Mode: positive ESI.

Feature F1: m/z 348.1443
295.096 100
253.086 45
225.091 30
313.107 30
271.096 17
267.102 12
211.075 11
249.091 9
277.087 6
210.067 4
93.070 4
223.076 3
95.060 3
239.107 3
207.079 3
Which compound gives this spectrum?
Fragment formulas: 295.096 C18H15O4+, 253.086 C16H13O3+, 225.091 C15H13O2+. Tentatively O=C(O)CCc1ccc(O)c(-c2cc(CCC(=O)O)ccc2O)c1 (C18H18O6, [M+NH4]+). Likely class: Phenylpropanoic acids. It comes off at 4.4 min.
Chance of each structure for C18H18O6 [M+NH4]+: O=C(O)CCc1ccc(O)c(-c2cc(CCC(=O)O)ccc2O)c1: 67%; O=C(O)CCc1ccc(Oc2cc(CCC(=O)O)ccc2O)cc1: 5%; none of these: 28%

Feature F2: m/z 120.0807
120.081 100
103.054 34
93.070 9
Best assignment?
The ion is C8H10N+. A better scan would help confirm this. It comes off at 4.7 min.

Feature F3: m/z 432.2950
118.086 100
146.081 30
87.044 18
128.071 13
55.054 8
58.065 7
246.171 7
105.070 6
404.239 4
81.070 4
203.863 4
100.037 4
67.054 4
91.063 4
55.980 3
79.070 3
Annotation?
Candidate ion formulas, none certain: C22H42NO7+, score 0.74. Under C22H42NO7+: assigned ions: 146.081 C6H12NO3+, 128.071 C6H10NO2+, 118.086 C5H12NO2+, 87.044 C4H7O2+. It comes off at 5.0 min.

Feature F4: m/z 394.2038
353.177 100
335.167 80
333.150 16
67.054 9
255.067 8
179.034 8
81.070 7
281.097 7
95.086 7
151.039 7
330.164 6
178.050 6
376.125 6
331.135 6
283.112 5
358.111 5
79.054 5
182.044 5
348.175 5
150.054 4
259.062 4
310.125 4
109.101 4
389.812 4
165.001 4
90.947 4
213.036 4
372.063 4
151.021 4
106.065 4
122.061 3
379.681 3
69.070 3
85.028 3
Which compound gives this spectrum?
Small ions: 95.086 C7H11+, 81.070 C6H9+, 79.054 C6H7+, 67.054 C5H7+. It comes off at 7.5 min.

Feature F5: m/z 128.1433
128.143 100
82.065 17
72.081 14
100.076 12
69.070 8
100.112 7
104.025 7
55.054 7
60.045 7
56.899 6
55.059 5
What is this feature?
The ion is C8H18N+. It comes off at 9.0 min.

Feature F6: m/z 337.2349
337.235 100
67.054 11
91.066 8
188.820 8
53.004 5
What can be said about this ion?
The ion is C18H34NaO4+. Another ion of the same compound would help confirm this. It comes off at 6.7 min.

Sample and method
Source: Mus musculus
Instrument: Q Exactive
Preparation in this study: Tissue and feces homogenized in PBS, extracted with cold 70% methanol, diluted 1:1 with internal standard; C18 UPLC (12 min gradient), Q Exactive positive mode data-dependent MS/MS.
Genotype: heterozygous Baat knockout
Extract: 70% methanol
Material: feces
Project: BAAT knockout mouse metabolome
Accession: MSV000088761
